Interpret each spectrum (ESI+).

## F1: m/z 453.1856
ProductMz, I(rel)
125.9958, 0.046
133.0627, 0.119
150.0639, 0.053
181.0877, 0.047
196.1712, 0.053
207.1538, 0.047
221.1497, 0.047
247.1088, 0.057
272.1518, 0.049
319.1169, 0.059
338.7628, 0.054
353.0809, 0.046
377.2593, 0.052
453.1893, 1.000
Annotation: Best ion formula, uncertain: C24H30NaO7+. This scan alone may not settle the call. Observed at 4.5 min.

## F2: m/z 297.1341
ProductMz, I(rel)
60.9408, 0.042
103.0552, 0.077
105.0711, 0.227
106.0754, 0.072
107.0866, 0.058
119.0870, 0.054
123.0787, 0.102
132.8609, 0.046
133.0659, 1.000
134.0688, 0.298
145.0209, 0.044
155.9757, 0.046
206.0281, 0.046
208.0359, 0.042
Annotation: Best ion formula, uncertain: C15H21O6+. This scan alone may not settle the call. Observed at 4.5 min.

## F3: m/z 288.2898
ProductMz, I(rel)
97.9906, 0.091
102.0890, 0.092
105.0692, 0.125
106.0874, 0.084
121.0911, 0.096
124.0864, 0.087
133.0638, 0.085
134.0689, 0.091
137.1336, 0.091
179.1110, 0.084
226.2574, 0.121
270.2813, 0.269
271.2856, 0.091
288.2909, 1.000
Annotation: Best ion formula, uncertain: C17H38NO2+. Observed at 4.6 min.

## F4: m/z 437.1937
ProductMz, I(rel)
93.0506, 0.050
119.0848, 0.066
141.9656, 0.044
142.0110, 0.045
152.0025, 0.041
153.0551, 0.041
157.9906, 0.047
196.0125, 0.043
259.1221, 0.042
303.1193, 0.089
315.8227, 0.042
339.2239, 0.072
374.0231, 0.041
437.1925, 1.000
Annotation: Best ion formula, uncertain: C24H30NaO6+. This scan alone may not settle the call. Observed at 4.6 min.

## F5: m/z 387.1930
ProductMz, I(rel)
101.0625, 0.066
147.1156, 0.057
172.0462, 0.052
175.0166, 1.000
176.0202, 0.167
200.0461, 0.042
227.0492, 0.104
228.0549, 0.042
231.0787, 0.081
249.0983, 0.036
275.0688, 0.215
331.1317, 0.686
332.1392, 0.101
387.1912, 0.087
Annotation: Best ion formula, uncertain: C19H32O6P+. Observed at 4.8 min.

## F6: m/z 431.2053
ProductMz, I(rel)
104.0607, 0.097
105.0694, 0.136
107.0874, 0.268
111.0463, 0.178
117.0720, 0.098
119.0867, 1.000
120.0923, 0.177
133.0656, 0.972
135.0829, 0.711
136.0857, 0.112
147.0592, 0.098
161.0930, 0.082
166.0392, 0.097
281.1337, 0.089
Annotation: Ion C24H31O7+, likely [M+H]+ of C24H30O7; structure open. Observed at 4.9 min.

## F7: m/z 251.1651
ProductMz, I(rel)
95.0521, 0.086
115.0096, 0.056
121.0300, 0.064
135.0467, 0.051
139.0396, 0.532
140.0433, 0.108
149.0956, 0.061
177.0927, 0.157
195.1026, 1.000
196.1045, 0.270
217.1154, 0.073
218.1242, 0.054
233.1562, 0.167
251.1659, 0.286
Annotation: The ion is C15H23O3+. This scan alone may not settle the call. Observed at 5.1 min.
Structure candidates for C15H22O3 [M+H]+, most likely first: Octylparaben, CCCCCCCCOC(=O)c1ccc(O)cc1, p=0.07 | butyl 4-(2-methylpropoxy)benzoate, CCCCOC(=O)c1ccc(OCC(C)C)cc1, p=0.04 | 2-Ethylhexyl salicylate, CCCCC(CC)COC(=O)c1ccccc1O, p=0.03 | not listed, p=0.86
Fragment ions: 251.1659 = precursor | 195.1026 = C11H15O3+ (C4H8 lost) | 149.0956 = C10H13O+ | 139.0396 = C7H7O3+

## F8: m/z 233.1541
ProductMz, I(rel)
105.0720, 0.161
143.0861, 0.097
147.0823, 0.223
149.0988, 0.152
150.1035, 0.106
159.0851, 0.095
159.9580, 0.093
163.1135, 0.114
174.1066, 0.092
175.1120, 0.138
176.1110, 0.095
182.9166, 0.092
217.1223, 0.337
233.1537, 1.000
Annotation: The ion is C15H21O2+. This scan alone may not settle the call. Observed at 5.1 min.

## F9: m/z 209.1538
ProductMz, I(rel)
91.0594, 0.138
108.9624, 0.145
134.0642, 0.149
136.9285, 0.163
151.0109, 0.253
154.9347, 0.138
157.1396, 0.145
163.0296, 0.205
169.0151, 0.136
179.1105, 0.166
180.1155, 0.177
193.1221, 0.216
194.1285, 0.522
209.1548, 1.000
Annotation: Best ion formula, uncertain: C13H21O2+. Much of the strong signal is not assigned to this ion. Observed at 5.2 min.

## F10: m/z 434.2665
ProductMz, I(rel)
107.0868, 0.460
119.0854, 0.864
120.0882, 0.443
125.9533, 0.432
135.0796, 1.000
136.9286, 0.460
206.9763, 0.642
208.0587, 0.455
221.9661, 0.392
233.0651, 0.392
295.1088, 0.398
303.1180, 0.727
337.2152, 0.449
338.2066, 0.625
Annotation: Best ion formula, uncertain: C21H41NO6P+. Another ion of the same compound would help confirm this. Much of the strong signal is not assigned to this ion. Observed at 5.3 min.

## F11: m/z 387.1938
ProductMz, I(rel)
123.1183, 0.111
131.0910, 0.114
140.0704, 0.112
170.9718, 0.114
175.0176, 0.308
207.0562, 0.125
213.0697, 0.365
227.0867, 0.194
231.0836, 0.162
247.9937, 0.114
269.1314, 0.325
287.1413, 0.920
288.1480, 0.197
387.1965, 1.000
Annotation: Best ion formula, uncertain: C18H31N2O5S+. Observed at 5.6 min.
Structure candidates for C18H30N2O5S [M+H]+, most likely first: Cc1ccc(S(=O)(=O)NC(C)CN(CCCO)C(=O)OC(C)(C)C)cc1, p=0.34 | not listed, p=0.66
Fragment ions: 387.1965 = precursor | 287.1413 = C13H23N2O3S+ | 269.1314 = C13H21N2O2S+ | 227.0867 = C15H15S+ | 213.0697 = C9H13N2O2S+ | 140.0704 = C7H10NO2+

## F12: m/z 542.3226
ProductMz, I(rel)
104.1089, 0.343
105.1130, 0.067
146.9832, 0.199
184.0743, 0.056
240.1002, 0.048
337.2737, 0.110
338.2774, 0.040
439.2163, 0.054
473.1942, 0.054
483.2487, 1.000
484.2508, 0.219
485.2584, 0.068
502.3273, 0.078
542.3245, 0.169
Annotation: Ion C26H50NNaO7P+, likely [M+Na]+ of C26H50NO7P; structure open. Observed at 5.7 min.
Fragment ions: 542.3245 = precursor | 485.2584 = C23H43NaO7P+ (C3H7N lost) | 483.2487 = C23H41NaO7P+ (C3H9N lost) | 337.2737 = C21H37O3+ | 146.9832 = C4H4O4P+

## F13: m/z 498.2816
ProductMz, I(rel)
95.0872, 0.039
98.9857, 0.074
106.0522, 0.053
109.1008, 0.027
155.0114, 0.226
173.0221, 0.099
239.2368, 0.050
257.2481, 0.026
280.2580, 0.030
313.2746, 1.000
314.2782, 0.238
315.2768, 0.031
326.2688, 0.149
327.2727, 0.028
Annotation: Likely the lipid LPS 16:0 (C22H44NO9P, [M+H]+). Observed at 5.7 min.
Fragment ions: 326.2688 = C19H36NO3+ | 313.2746 = C19H37O3+ | 239.2368 = C16H31O+

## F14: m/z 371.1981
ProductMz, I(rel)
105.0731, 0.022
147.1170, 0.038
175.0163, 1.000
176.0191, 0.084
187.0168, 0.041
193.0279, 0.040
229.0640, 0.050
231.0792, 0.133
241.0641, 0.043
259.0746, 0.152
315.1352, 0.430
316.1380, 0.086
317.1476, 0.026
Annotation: Ion C19H32O5P+, likely [M+H]+ of C19H31O5P; structure open. Observed at 5.8 min.

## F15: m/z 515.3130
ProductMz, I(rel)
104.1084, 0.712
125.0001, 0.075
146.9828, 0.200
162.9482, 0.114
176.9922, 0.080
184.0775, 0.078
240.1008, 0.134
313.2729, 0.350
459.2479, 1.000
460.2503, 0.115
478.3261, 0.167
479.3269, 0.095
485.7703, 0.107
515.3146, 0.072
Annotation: Best ion formula, uncertain: C26H47N2O6S+. Another ion of the same compound would help confirm this. Observed at 5.9 min.
Fragment ions: 515.3146 = precursor | 459.2479 = C22H39N2O6S+ (C4H8 lost) | 313.2729 = C19H37O3+ | 240.1008 = C15H14NO2+ | 184.0775 = C9H14NOS+

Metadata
Organism: Homo sapiens
Mass spectrometer: maXis
Method: organic extract, maXis
Material: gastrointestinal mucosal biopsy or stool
Dataset: Human dataset
Accession: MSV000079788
